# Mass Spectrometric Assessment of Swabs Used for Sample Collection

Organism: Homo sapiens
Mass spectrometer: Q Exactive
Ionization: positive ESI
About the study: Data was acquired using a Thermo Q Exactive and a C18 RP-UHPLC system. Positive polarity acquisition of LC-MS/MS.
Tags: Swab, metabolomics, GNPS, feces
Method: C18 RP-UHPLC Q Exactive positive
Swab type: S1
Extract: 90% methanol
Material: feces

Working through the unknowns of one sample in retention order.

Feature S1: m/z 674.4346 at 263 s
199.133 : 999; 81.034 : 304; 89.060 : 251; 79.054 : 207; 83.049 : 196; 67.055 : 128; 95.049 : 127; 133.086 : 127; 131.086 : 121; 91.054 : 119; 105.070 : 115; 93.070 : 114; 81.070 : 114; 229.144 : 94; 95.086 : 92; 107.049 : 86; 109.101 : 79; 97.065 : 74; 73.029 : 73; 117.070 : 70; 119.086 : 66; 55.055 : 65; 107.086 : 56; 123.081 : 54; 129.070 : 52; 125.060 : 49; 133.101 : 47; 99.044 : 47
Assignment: By mass alone: 131.086 C10H11+, 129.070 C10H9+, 123.081 C8H11O+, 119.086 C9H11+, 117.070 C9H9+, 109.101 C8H13+, 107.086 C8H11+, 107.049 C7H7O+, 105.070 C8H9+, 97.065 C6H9O+, 95.086 C7H11+, 95.049 C6H7O+, 93.070 C7H9+, 91.054 C7H7+, 89.060 C4H9O2+, 83.049 C5H7O+, 81.070 C6H9+, 81.034 C5H5O+, 79.054 C6H7+, 73.029 C3H5O2+, 67.055 C5H7+, 55.055 C4H7+. Tentative formulas, best first: C35H61N3NaO8+, score 0.15; C33H66NNaO9P+, score 0.08.

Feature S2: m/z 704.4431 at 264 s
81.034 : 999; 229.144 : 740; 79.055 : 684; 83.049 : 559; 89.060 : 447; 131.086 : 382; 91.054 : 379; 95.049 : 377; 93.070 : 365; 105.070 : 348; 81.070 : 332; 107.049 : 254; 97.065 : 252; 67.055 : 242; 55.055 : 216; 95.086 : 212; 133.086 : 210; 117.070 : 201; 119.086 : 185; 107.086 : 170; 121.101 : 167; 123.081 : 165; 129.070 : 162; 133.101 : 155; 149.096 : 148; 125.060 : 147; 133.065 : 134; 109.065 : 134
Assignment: C32H66NO15+; most likely C32H62O15 as [M+NH4]+. No structure assigned. Another ion of the same compound would help confirm this.
Annotated peaks: m/z 55.055 C4H7+; m/z 67.055 C5H7+; m/z 79.055 C6H7+; m/z 81.034 C5H5O+; m/z 81.070 C6H9+; m/z 83.049 C5H7O+; m/z 89.060 C4H9O2+; m/z 91.054 C7H7+; m/z 93.070 C7H9+; m/z 95.049 C6H7O+; m/z 95.086 C7H11+; m/z 97.065 C6H9O+; m/z 105.070 C8H9+; m/z 107.049 C7H7O+; m/z 107.086 C8H11+; m/z 109.065 C7H9O+; m/z 117.070 C9H9+; m/z 119.086 C9H11+; m/z 121.101 C9H13+; m/z 123.081 C8H11O+; m/z 125.060 C7H9O2+; m/z 129.070 C10H9+; m/z 131.086 C10H11+; m/z 133.065 C9H9O+; m/z 149.096 C10H13O+; m/z 229.144 C12H21O4+

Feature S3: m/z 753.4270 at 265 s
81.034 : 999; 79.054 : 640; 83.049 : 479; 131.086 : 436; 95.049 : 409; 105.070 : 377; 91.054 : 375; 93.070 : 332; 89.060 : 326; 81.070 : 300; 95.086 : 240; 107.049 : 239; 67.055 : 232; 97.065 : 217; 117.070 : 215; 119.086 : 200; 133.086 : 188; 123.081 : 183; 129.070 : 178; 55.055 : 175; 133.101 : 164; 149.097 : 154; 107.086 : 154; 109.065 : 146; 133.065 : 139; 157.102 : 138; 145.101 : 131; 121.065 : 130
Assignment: Tentative formulas, best first: C36H65O16+, score 0.74. The first would be C36H64O16 as [M+H]+. Assuming C36H65O16+: fragment formulas: 157.102 C12H13+, 149.097 C10H13O+, 145.101 C11H13+, 133.065 C9H9O+, 131.086 C10H11+, 129.070 C10H9+, 123.081 C8H11O+, 121.065 C8H9O+, 119.086 C9H11+, 117.070 C9H9+, 109.065 C7H9O+, 107.086 C8H11+, 107.049 C7H7O+, 105.070 C8H9+, 97.065 C6H9O+, 95.086 C7H11+, 95.049 C6H7O+, 93.070 C7H9+, 91.054 C7H7+, 89.060 C4H9O2+, 83.049 C5H7O+, 81.070 C6H9+, 81.034 C5H5O+, 79.054 C6H7+, 67.055 C5H7+, 55.055 C4H7+.

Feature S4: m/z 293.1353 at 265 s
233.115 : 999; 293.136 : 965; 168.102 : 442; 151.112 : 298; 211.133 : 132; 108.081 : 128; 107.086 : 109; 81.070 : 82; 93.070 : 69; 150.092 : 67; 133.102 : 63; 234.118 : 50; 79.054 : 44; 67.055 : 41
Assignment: Ion formula probably C14H22NaO5+.
Annotated peaks: m/z 67.055 C5H7+; m/z 79.054 C6H7+; m/z 81.070 C6H9+; m/z 93.070 C7H9+; m/z 107.086 C8H11+; m/z 151.112 C10H15O+; m/z 211.133 C12H19O3+ (loss of C2H3NaO2); m/z 233.115 C12H18NaO3+ (loss of C2H4O2); m/z 293.136 C14H22NaO5+ precursor

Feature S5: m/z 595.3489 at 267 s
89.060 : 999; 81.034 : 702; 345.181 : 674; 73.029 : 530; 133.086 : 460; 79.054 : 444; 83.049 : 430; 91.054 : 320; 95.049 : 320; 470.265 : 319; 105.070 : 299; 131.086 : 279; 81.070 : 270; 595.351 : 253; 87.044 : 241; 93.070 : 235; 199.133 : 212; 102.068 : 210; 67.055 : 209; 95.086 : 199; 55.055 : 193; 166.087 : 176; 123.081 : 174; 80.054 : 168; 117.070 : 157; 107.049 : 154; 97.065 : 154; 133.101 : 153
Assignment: Ion formula probably C32H51O10+. Another ion of the same compound would help confirm this.
Annotated peaks: m/z 55.055 C4H7+; m/z 67.055 C5H7+; m/z 73.029 C3H5O2+; m/z 79.054 C6H7+; m/z 81.034 C5H5O+; m/z 81.070 C6H9+; m/z 83.049 C5H7O+; m/z 87.044 C4H7O2+; m/z 89.060 C4H9O2+; m/z 91.054 C7H7+; m/z 93.070 C7H9+; m/z 95.049 C6H7O+; m/z 95.086 C7H11+; m/z 97.065 C6H9O+; m/z 105.070 C8H9+; m/z 107.049 C7H7O+; m/z 117.070 C9H9+; m/z 123.081 C8H11O+; m/z 131.086 C10H11+; m/z 199.133 C11H19O3+; m/z 595.351 C32H51O10+ precursor

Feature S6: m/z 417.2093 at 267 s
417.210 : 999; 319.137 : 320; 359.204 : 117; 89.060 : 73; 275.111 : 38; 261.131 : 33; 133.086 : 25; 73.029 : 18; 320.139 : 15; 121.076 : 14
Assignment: C18H34NaO9+; most likely C18H34O9 as [M+Na]+. No structure assigned.
Ranked candidates for C18H34O9 [M+Na]+: CCCCCC(=O)OCCOCCOCCOCCOCCOCC(=O)O (10%); none of these (90%)
Annotated peaks: m/z 73.029 C3H5O2+; m/z 89.060 C4H9O2+; m/z 261.131 C10H22NaO6+; m/z 275.111 C10H20NaO7+; m/z 319.137 C12H24NaO8+ (loss of C6H10O); m/z 359.204 C16H32NaO7+ (loss of C2H2O2); m/z 417.210 C18H34NaO9+ precursor

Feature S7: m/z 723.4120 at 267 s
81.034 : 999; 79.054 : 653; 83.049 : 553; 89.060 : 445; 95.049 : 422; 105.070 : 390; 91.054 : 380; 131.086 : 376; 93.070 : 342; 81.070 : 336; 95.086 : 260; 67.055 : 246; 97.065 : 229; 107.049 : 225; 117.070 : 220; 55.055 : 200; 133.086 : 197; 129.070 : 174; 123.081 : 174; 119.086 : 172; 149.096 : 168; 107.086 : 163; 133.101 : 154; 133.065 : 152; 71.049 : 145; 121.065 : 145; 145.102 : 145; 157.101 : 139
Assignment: By mass alone: 157.101 C12H13+, 149.096 C10H13O+, 145.102 C11H13+, 131.086 C10H11+, 129.070 C10H9+, 123.081 C8H11O+, 121.065 C8H9O+, 119.086 C9H11+, 117.070 C9H9+, 107.086 C8H11+, 107.049 C7H7O+, 105.070 C8H9+, 97.065 C6H9O+, 95.086 C7H11+, 95.049 C6H7O+, 93.070 C7H9+, 91.054 C7H7+, 89.060 C4H9O2+, 83.049 C5H7O+, 81.070 C6H9+, 81.034 C5H5O+, 79.054 C6H7+, 71.049 C4H7O+, 67.055 C5H7+, 55.055 C4H7+. Tentative formulas, best first: C42H59O10+, score 0.14.

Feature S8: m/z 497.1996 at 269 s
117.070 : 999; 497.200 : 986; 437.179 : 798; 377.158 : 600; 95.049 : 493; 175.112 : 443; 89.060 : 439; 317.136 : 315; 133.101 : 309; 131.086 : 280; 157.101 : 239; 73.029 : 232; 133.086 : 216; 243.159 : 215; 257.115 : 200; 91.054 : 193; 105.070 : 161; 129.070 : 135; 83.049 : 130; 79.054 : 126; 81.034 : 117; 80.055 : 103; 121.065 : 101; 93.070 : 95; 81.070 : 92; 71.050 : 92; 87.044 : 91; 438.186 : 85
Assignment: C22H34NaO11+; most likely C22H34O11 as [M+Na]+. No structure assigned.
Annotated peaks: m/z 71.050 C4H7O+; m/z 73.029 C3H5O2+; m/z 79.054 C6H7+; m/z 81.034 C5H5O+; m/z 81.070 C6H9+; m/z 83.049 C5H7O+; m/z 87.044 C4H7O2+; m/z 89.060 C4H9O2+; m/z 91.054 C7H7+; m/z 93.070 C7H9+; m/z 95.049 C6H7O+; m/z 105.070 C8H9+; m/z 117.070 C9H9+; m/z 121.065 C8H9O+; m/z 129.070 C10H9+; m/z 131.086 C10H11+; m/z 157.101 C12H13+; m/z 175.112 C12H15O+; m/z 243.159 C13H23O4+; m/z 257.115 C14H18NaO3+; m/z 317.136 C16H22NaO5+; m/z 377.158 C18H26NaO7+; m/z 437.179 C20H30NaO9+ (loss of C2H4O2); m/z 497.200 C22H34NaO11+ precursor

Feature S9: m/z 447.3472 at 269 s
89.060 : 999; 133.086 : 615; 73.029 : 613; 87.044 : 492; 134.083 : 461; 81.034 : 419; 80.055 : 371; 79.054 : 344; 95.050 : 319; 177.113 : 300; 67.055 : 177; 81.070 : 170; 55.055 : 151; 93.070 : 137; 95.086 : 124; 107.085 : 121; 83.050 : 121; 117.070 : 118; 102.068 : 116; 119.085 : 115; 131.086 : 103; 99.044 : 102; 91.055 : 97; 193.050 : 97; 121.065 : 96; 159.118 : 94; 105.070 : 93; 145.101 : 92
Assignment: By mass alone: 145.101 C11H13+, 131.086 C10H11+, 121.065 C8H9O+, 119.085 C9H11+, 117.070 C9H9+, 107.085 C8H11+, 105.070 C8H9+, 99.044 C5H7O2+, 95.086 C7H11+, 95.050 C6H7O+, 93.070 C7H9+, 91.055 C7H7+, 89.060 C4H9O2+, 87.044 C4H7O2+, 83.050 C5H7O+, 81.070 C6H9+, 81.034 C5H5O+, 79.054 C6H7+, 73.029 C3H5O2+, 67.055 C5H7+, 55.055 C4H7+.

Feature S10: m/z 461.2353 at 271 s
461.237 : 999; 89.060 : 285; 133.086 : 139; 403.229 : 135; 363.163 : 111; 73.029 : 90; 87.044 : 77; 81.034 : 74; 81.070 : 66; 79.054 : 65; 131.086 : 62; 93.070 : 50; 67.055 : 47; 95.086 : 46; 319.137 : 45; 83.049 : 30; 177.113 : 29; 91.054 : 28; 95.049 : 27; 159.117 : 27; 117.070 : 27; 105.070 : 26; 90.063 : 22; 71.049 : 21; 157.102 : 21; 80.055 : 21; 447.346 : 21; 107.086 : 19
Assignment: Ion formula probably C20H38NaO10+.
Ranked candidates for C20H38O10 [M+Na]+: CCCCCC(=O)OCCOCCOCCOCCOCCOCCOCC(=O)O (18%); none of these (82%)
Annotated peaks: m/z 67.055 C5H7+; m/z 71.049 C4H7O+; m/z 73.029 C3H5O2+; m/z 79.054 C6H7+; m/z 81.034 C5H5O+; m/z 81.070 C6H9+; m/z 83.049 C5H7O+; m/z 87.044 C4H7O2+; m/z 89.060 C4H9O2+; m/z 91.054 C7H7+; m/z 93.070 C7H9+; m/z 95.049 C6H7O+; m/z 95.086 C7H11+; m/z 105.070 C8H9+; m/z 107.086 C8H11+; m/z 117.070 C9H9+; m/z 131.086 C10H11+; m/z 157.102 C12H13+; m/z 159.117 C12H15+; m/z 177.113 C8H17O4+; m/z 319.137 C12H24NaO8+; m/z 363.163 C14H28NaO9+ (loss of C6H10O); m/z 403.229 C18H36NaO8+ (loss of C2H2O2); m/z 461.237 C20H38NaO10+ precursor

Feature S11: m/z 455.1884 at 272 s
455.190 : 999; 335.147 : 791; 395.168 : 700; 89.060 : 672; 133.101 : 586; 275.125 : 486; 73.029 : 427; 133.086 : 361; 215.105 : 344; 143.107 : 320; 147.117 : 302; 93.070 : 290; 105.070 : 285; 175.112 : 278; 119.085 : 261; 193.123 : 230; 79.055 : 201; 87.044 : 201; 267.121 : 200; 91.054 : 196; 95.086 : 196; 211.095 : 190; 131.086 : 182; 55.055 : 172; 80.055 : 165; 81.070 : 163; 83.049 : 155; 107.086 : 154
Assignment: C20H32NaO10+; most likely C20H32O10 as [M+Na]+. No structure assigned.
Ranked candidates for C20H32O10 [M+Na]+: 5,6,7,8-tetraacetyloxydodecanoic acid, CCCCC(OC(C)=O)C(OC(C)=O)C(OC(C)=O)C(CCCC(=O)O)OC(C)=O (20%); none of these (80%)
Annotated peaks: m/z 55.055 C4H7+; m/z 73.029 C3H5O2+; m/z 79.055 C6H7+; m/z 81.070 C6H9+; m/z 83.049 C5H7O+; m/z 87.044 C4H7O2+; m/z 89.060 C4H9O2+; m/z 91.054 C7H7+; m/z 93.070 C7H9+; m/z 95.086 C7H11+; m/z 105.070 C8H9+; m/z 107.086 C8H11+; m/z 119.085 C9H11+; m/z 131.086 C10H11+; m/z 143.107 C8H15O2+; m/z 147.117 C11H15+; m/z 175.112 C12H15O+; m/z 193.123 C12H17O2+; m/z 211.095 C9H16NaO4+; m/z 215.105 C12H16NaO2+; m/z 267.121 C12H20NaO5+; m/z 275.125 C14H20NaO4+; m/z 335.147 C16H24NaO6+; m/z 395.168 C18H28NaO8+ (loss of C2H4O2); m/z 455.190 C20H32NaO10+ precursor

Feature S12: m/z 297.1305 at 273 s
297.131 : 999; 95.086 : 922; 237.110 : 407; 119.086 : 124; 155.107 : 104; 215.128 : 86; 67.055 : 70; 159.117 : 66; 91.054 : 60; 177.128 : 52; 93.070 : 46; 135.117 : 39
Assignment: C13H22NaO6+; most likely C13H22O6 as [M+Na]+. No structure assigned.
Ranked candidates for C13H22O6 [M+Na]+: (3,5-diacetyloxy-2,4-dimethylpentyl) acetate, CC(=O)OCC(C)C(OC(C)=O)C(C)COC(C)=O (5%); 2,2-bis(acetyloxymethyl)pentyl acetate, CCCC(COC(C)=O)(COC(C)=O)COC(C)=O (5%); 4,7-diacetyloxyheptyl acetate, CC(=O)OCCCC(CCCOC(C)=O)OC(C)=O (4%); none of these (86%)
Annotated peaks: m/z 67.055 C5H7+; m/z 91.054 C7H7+; m/z 93.070 C7H9+; m/z 95.086 C7H11+; m/z 119.086 C9H11+; m/z 135.117 C10H15+; m/z 155.107 C9H15O2+; m/z 159.117 C12H15+; m/z 177.128 C12H17O+; m/z 215.128 C11H19O4+ (loss of C2H3NaO2); m/z 237.110 C11H18NaO4+ (loss of C2H4O2); m/z 297.131 C13H22NaO6+ precursor

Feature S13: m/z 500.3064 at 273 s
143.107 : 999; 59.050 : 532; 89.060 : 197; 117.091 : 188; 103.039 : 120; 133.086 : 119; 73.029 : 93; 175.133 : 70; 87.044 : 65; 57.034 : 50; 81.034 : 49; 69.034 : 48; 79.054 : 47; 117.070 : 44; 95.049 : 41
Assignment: [M+NH4]+ of C22H42O11; best candidate, uncertain: CCCCCC(=O)OCCOCCOCCOCCOCCOCCOCCOCC(=O)O.
Ranked candidates for C22H42O11 [M+NH4]+: CCCCCC(=O)OCCOCCOCCOCCOCCOCCOCCOCC(=O)O (51%); none of these (49%)
Annotated peaks: m/z 57.034 C3H5O+; m/z 59.050 C3H7O+; m/z 69.034 C4H5O+; m/z 73.029 C3H5O2+; m/z 79.054 C6H7+; m/z 81.034 C5H5O+; m/z 87.044 C4H7O2+; m/z 89.060 C4H9O2+; m/z 95.049 C6H7O+; m/z 103.039 C4H7O3+; m/z 117.070 C9H9+; m/z 117.091 C6H13O2+; m/z 143.107 C8H15O2+; m/z 175.133 C9H19O3+

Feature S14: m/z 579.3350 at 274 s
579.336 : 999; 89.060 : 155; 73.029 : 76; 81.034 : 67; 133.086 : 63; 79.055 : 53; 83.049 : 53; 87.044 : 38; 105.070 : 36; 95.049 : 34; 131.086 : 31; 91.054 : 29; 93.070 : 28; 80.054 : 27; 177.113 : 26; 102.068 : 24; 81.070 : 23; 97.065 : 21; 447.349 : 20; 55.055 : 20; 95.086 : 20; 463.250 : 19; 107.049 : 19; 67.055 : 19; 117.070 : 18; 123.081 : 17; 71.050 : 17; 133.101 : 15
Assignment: Tentative formulas, best first: C32H51O7S+, score 0.60; C28H51O12+, score 0.09. Assuming C32H51O7S+: peaks explained: 463.250 C26H39O5S+, 447.349 C28H47O4+, 131.086 C10H11+, 123.081 C8H11O+, 117.070 C9H9+, 107.049 C7H7O+, 105.070 C8H9+, 97.065 C6H9O+, 95.086 C7H11+, 95.049 C6H7O+, 93.070 C7H9+, 91.054 C7H7+, 87.044 C4H7O2+, 83.049 C5H7O+, 81.070 C6H9+, 81.034 C5H5O+, 79.055 C6H7+, 73.029 C3H5O2+, 71.050 C4H7O+, 67.055 C5H7+, 55.055 C4H7+.

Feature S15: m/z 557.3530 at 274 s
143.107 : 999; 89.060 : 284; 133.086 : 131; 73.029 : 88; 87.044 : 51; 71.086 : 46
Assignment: [M+H]+ of C26H52O12, probably CCCCCC(=O)OCCOCCOCCOCCOCCOCCOCCOCCOCCOCCO. Likely class: Fatty Acyls.
Ranked candidates for C26H52O12 [M+H]+: CCCCCC(=O)OCCOCCOCCOCCOCCOCCOCCOCCOCCOCCO (73%); none of these (27%)
Annotated peaks: m/z 71.086 C5H11+ from *CCCCC; m/z 73.029 C3H5O2+; m/z 87.044 C4H7O2+; m/z 89.060 C4H9O2+ from *CCOCCO; m/z 143.107 C8H15O2+ from *CCOC(=O)CCCCC

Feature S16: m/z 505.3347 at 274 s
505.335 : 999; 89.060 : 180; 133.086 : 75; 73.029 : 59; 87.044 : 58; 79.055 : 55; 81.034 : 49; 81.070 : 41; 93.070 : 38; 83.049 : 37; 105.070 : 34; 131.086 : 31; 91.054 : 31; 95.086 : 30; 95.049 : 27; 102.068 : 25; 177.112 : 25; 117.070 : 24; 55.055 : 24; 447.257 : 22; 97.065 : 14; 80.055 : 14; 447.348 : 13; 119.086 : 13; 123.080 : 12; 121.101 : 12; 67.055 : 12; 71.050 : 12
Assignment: [M+Na]+ of C24H50O9, probably PPG (8), CC(O)COC(C)COC(C)COC(C)COC(C)COC(C)COC(C)COC(C)CO. Likely class: Organooxygen compounds. Another ion of the same compound would help confirm this.
Annotated peaks: m/z 55.055 C4H7+; m/z 67.055 C5H7+; m/z 71.050 C4H7O+; m/z 73.029 C3H5O2+; m/z 79.055 C6H7+; m/z 81.034 C5H5O+; m/z 81.070 C6H9+; m/z 83.049 C5H7O+; m/z 87.044 C4H7O2+; m/z 89.060 C4H9O2+ from *COC(C)CO; m/z 91.054 C7H7+; m/z 93.070 C7H9+; m/z 95.049 C6H7O+; m/z 95.086 C7H11+; m/z 97.065 C6H9O+; m/z 105.070 C8H9+; m/z 117.070 C9H9+; m/z 119.086 C9H11+; m/z 121.101 C9H13+; m/z 123.080 C8H11O+; m/z 131.086 C10H11+; m/z 177.112 C8H17O4+; m/z 447.257 C20H40NaO9+ (loss of C4H10); m/z 505.335 C24H50NaO9+ precursor

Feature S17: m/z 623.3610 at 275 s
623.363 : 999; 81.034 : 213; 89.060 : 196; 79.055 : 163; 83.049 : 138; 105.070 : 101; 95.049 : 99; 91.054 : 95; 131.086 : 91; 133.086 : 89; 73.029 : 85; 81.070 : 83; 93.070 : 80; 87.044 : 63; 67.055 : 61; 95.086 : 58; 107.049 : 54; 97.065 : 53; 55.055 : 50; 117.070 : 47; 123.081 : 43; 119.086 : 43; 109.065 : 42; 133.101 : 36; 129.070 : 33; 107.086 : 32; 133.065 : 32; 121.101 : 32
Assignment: C28H56NaO13+; most likely C28H56O13 as [M+Na]+. No structure assigned. Another ion of the same compound would help confirm this.
Annotated peaks: m/z 55.055 C4H7+; m/z 67.055 C5H7+; m/z 73.029 C3H5O2+; m/z 79.055 C6H7+; m/z 81.034 C5H5O+; m/z 81.070 C6H9+; m/z 83.049 C5H7O+; m/z 87.044 C4H7O2+; m/z 89.060 C4H9O2+; m/z 91.054 C7H7+; m/z 93.070 C7H9+; m/z 95.049 C6H7O+; m/z 95.086 C7H11+; m/z 97.065 C6H9O+; m/z 105.070 C8H9+; m/z 107.049 C7H7O+; m/z 107.086 C8H11+; m/z 109.065 C7H9O+; m/z 117.070 C9H9+; m/z 119.086 C9H11+; m/z 121.101 C9H13+; m/z 123.081 C8H11O+; m/z 129.070 C10H9+; m/z 131.086 C10H11+; m/z 133.065 C9H9O+; m/z 623.363 C28H56NaO13+ precursor

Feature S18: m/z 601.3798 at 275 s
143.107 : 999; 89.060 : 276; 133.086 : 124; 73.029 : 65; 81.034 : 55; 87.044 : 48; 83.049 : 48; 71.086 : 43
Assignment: Ion formula probably C28H57O13+.
Annotated peaks: m/z 71.086 C5H11+; m/z 73.029 C3H5O2+; m/z 81.034 C5H5O+; m/z 83.049 C5H7O+; m/z 87.044 C4H7O2+; m/z 89.060 C4H9O2+; m/z 143.107 C8H15O2+

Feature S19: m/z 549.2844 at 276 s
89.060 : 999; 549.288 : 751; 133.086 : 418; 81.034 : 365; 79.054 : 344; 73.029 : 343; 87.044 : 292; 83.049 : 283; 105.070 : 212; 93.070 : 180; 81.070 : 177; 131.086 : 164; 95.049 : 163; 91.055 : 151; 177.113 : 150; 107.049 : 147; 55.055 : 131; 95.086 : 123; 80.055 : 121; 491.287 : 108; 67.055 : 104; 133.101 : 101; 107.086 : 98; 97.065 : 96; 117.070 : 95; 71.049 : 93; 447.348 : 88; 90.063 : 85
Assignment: Tentative formulas, best first: C33H41O7+, score 0.71. Assuming C33H41O7+: peaks explained: 131.086 C10H11+, 117.070 C9H9+, 107.086 C8H11+, 107.049 C7H7O+, 105.070 C8H9+, 97.065 C6H9O+, 95.086 C7H11+, 95.049 C6H7O+, 93.070 C7H9+, 91.055 C7H7+, 87.044 C4H7O2+, 83.049 C5H7O+, 81.070 C6H9+, 81.034 C5H5O+, 79.054 C6H7+, 73.029 C3H5O2+, 71.049 C4H7O+, 67.055 C5H7+, 55.055 C4H7+.
